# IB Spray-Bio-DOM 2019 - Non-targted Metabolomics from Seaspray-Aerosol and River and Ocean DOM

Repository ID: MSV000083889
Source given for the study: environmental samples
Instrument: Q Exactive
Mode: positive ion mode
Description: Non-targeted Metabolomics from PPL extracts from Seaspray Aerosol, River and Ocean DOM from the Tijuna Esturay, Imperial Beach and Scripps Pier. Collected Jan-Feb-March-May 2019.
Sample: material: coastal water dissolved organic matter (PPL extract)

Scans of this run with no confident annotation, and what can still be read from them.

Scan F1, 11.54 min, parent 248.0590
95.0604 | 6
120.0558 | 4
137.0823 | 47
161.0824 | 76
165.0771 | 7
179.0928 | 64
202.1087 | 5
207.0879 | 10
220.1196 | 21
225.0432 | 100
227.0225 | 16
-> Small ions: 161.0824 C8H9N4+, 95.0604 C5H7N2+.

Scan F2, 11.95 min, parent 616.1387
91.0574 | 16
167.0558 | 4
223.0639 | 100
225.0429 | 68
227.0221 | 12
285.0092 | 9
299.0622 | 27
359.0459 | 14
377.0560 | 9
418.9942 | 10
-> Reads as siloxane background ion. (p = 0.95)

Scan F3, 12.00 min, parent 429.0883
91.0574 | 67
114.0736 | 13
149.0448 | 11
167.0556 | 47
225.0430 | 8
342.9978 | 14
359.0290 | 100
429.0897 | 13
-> Reads as siloxane background ion. (p = 0.95)

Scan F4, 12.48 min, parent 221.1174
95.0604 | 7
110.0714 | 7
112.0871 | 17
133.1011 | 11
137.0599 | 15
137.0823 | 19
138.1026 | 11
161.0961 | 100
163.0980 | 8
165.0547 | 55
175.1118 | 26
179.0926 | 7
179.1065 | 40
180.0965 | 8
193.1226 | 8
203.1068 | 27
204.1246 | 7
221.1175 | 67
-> Likely formula C13H16O3 ([M+H]+, ion C13H17O3+). (p = 0.78).
Peak formulas, by exact mass: m/z 133.1011 C10H13+ (C3H4O3 lost) | m/z 137.0599 C8H9O2+ (C5H8O lost) | m/z 161.0961 C11H13O+ (C2H4O2 lost) | m/z 165.0547 C9H9O3+ (C4H8 lost) | m/z 175.1118 C12H15O+ (CH2O2 lost) | m/z 179.1065 C11H15O2+ (C2H2O lost) | m/z 193.1226 C12H17O2+ (CO lost) | m/z 203.1068 C13H15O2+ (H2O lost) | m/z 221.1175 C13H17O3+ (precursor)
Ranked candidates for C13H16O3 [M+H]+: CC(=O)C=CC12OC1(C)C=CC(=O)C2(C)C 0.21 | 7-tert-butyl-1-oxaspiro[4.5]deca-6,9-diene-2,8-dione, CC(C)(C)C1=CC2(C=CC1=O)CCC(=O)O2 0.05 | something else 0.74

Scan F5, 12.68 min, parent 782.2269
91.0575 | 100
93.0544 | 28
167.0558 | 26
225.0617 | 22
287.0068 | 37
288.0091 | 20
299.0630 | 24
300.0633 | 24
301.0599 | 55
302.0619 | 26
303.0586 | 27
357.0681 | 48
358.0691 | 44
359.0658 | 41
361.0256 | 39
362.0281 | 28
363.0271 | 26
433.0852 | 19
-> Small ions: 93.0544 C3H9O3+.

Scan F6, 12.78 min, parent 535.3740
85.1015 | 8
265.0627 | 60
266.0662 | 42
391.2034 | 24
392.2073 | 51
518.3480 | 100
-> Mass differences fit NH3 to 518.3480. Small ions: 85.1015 C6H13+. Ranked ion formulas (unconfirmed): C27H53N4NaO3P+ (score 0.11, explains 69%).

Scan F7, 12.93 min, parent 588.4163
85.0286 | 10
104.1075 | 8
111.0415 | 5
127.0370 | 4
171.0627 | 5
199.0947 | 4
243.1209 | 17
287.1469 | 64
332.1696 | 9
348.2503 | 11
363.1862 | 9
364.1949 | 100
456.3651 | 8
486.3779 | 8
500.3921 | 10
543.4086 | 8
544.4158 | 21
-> Small ions: 104.1075 C5H14NO+, 85.0286 C4H5O2+.

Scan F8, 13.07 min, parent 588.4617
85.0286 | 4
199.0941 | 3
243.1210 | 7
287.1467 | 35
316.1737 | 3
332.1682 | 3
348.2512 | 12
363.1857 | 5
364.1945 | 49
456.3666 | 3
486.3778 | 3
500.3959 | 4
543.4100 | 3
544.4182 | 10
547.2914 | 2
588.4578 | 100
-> Ion formula probably C34H63NNaO5+. Another ion of the same compound would help confirm this.
